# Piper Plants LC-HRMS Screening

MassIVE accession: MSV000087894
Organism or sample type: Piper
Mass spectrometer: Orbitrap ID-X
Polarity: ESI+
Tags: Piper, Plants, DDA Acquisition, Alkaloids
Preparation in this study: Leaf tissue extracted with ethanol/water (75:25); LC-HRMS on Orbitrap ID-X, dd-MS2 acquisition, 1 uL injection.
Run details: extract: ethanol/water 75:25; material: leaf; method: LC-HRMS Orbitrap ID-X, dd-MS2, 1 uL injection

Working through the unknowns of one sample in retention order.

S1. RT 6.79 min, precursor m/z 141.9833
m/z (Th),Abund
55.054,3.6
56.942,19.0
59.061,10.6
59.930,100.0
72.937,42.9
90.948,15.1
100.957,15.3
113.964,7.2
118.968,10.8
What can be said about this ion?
Likely inorganic or metal-containing ion. (p = 0.80)

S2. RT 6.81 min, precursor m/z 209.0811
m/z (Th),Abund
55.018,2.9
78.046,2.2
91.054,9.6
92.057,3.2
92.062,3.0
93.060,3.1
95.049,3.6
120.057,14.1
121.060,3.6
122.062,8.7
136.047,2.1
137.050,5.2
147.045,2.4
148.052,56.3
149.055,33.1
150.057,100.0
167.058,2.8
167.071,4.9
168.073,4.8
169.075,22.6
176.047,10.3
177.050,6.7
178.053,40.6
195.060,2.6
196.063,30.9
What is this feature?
The ion is C11H13O4+. A better scan would help confirm this. Some main peaks are unassigned, so the spectrum may be mixed.

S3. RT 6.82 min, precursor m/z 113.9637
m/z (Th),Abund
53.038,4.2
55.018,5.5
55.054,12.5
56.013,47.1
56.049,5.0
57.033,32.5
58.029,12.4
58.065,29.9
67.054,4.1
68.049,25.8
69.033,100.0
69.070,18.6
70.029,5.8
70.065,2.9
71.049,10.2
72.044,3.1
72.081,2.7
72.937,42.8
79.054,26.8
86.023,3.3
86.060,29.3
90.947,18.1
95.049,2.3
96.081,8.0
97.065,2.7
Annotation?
Probably not a sample metabolite as such: iron adduct ion, FeC2H4NO+. A better scan would help confirm this. (p = 0.95)

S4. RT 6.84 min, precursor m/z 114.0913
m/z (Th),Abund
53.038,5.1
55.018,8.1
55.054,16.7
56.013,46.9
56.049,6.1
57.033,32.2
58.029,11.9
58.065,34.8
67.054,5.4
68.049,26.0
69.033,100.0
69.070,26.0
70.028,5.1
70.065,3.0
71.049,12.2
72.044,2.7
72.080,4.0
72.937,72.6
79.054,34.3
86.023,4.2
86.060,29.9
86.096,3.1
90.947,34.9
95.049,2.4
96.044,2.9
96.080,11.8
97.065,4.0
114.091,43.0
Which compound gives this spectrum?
C6H12NO+; most likely C6H11NO as [M+H]+. No structure assigned. (p = 0.75).
Fragment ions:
- m/z 114.091 C6H12NO+ precursor
- m/z 97.065 C6H9O+
- m/z 96.080 C6H10N+
- m/z 86.060 C4H8NO+
- m/z 79.054 C6H7+
- m/z 72.080 C4H10N+
- m/z 71.049 C4H7O+
- m/z 70.028 C3H4NO+
- m/z 69.070 C5H9+
- m/z 69.033 C4H5O+
- m/z 68.049 C4H6N+
- m/z 67.054 C5H7+
- m/z 58.065 C3H8N+
- m/z 58.029 C2H4NO+
- m/z 57.033 C3H5O+
- m/z 56.049 C3H6N+
- m/z 56.013 C2H2NO+
- m/z 55.054 C4H7+
- m/z 55.018 C3H3O+
- m/z 53.038 C4H5+
Structure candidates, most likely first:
- Caprolactam, OC1=NCCCCC1 as [M+H]+: 18%
- 1-imino-4-methylpentan-2-one, CC(C)CC(=O)C=N as [M+H]+: 4%
- Aminocaproic acid, NCCCCCC(=O)O as [M+H-H2O]+: 3%
- not listed: 75%

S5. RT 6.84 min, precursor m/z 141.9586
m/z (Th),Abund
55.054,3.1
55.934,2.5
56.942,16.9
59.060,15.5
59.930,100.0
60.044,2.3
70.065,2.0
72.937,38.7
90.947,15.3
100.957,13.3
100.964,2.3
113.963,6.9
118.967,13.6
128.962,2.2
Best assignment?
Likely inorganic or metal-containing ion. (p = 0.80)

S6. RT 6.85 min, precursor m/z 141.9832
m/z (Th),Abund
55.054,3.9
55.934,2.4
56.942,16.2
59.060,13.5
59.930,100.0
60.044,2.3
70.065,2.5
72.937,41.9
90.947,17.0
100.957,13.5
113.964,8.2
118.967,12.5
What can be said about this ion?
Likely inorganic or metal-containing ion. (p = 0.80)

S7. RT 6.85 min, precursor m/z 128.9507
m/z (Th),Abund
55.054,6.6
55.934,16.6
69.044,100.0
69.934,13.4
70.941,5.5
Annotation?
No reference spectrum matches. Formula: undetermined.

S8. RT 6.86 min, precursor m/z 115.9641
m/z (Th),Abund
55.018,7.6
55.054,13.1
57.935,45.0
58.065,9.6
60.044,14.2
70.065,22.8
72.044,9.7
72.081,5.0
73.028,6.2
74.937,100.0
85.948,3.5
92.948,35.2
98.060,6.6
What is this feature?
Probably not a sample metabolite as such: nickel adduct ion, NiC2H4NO+. (p = 0.86)

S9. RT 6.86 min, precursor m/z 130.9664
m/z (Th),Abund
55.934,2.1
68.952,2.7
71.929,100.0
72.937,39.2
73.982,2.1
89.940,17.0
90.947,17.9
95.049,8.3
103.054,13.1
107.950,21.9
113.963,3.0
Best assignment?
Likely inorganic or metal-containing ion. (p = 0.80)

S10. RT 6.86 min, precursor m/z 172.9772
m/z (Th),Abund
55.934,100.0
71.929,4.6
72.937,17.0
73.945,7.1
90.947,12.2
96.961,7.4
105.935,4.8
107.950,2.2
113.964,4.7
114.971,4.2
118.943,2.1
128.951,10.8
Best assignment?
Likely inorganic or metal-containing ion. (p = 0.80)

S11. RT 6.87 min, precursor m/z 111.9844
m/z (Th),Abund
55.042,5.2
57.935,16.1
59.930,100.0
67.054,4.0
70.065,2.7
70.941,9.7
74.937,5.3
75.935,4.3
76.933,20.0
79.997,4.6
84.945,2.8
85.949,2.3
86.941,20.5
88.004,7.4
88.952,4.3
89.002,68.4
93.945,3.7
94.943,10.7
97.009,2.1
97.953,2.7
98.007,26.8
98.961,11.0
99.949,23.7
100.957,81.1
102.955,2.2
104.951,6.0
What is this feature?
Likely inorganic or metal-containing ion. (p = 0.80)

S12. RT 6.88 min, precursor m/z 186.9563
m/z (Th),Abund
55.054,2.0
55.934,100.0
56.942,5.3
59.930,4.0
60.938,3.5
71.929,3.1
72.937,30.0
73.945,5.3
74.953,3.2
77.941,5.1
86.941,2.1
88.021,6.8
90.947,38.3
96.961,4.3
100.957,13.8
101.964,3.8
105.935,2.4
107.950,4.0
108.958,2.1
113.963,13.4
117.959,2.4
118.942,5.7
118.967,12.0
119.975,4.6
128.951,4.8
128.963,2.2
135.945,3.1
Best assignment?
Likely inorganic or metal-containing ion. (p = 0.80)

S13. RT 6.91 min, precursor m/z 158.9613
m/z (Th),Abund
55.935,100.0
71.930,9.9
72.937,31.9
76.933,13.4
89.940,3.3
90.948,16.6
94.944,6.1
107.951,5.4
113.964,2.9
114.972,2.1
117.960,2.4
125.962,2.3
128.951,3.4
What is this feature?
Likely inorganic or metal-containing ion. (p = 0.80)

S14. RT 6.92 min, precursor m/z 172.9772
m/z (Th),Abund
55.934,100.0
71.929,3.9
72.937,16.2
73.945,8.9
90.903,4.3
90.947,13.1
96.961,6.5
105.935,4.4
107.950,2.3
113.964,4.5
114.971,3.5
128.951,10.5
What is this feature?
Likely inorganic or metal-containing ion. (p = 0.80)

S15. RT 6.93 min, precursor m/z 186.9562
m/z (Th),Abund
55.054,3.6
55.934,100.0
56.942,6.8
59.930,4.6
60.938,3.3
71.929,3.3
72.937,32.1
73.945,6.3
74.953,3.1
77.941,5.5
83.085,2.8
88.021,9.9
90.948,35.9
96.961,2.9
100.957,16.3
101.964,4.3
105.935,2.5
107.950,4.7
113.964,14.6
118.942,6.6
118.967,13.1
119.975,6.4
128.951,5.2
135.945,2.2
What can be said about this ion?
Likely inorganic or metal-containing ion. (p = 0.80)

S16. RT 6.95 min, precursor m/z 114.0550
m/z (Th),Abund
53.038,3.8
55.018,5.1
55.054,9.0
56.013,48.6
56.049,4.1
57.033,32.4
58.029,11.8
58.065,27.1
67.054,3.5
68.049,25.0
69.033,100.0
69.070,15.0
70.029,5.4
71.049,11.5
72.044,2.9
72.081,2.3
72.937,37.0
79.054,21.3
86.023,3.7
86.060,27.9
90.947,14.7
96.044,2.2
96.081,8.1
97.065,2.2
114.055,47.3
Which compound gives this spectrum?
C5H8NO2+; most likely C5H7NO2 as [M+H]+. No structure assigned. (p = 0.84).
Fragment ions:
- m/z 114.055 C5H8NO2+ precursor
- m/z 86.060 C4H8NO+
- m/z 71.049 C4H7O+
- m/z 70.029 C3H4NO+
- m/z 69.033 C4H5O+
- m/z 68.049 C4H6N+
- m/z 58.065 C3H8N+
- m/z 58.029 C2H4NO+
- m/z 57.033 C3H5O+
- m/z 56.049 C3H6N+
- m/z 56.013 C2H2NO+
- m/z 55.054 C4H7+
- m/z 55.018 C3H3O+
